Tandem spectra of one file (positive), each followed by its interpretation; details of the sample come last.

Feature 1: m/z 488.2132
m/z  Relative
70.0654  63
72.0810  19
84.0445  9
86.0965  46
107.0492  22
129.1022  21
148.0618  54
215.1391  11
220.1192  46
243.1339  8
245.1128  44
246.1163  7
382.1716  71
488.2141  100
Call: Fragments with one fitting formula: 148.0618 C6H6N5+, 129.1022 C6H13N2O+, 107.0492 C7H7O+, 86.0965 C5H12N+, 84.0445 C4H6NO+, 72.0810 C4H10N+, 70.0654 C4H8N+. Ranked ion formulas (unconfirmed): C23H30N5O7+, score 0.20. Eluted at 1.3 min.

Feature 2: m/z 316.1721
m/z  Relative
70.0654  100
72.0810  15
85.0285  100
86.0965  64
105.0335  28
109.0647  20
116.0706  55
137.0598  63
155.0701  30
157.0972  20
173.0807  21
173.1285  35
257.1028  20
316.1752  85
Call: Fragments with one fitting formula: 116.0706 C5H10NO2+, 109.0647 C7H9O+, 86.0965 C5H12N+, 85.0285 C4H5O2+, 72.0810 C4H10N+, 70.0654 C4H8N+. Eluted at 1.3 min.

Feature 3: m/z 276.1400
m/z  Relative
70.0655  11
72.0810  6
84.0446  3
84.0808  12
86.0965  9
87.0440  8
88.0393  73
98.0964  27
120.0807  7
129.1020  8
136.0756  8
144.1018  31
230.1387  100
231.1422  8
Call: Fragments with one fitting formula: 136.0756 C8H10NO+, 120.0807 C8H10N+, 98.0964 C6H12N+, 86.0965 C5H12N+, 84.0808 C5H10N+, 72.0810 C4H10N+, 70.0655 C4H8N+. Eluted at 1.3 min.

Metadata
Source: Homo sapiens
Acquired on: Q Exactive
Preparation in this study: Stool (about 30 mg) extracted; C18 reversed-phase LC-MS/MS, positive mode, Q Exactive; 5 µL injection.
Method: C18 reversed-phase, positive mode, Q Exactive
Material: feces
Clinical group: inflammatory bowel disease
Dataset: SEED - Hyperbaric
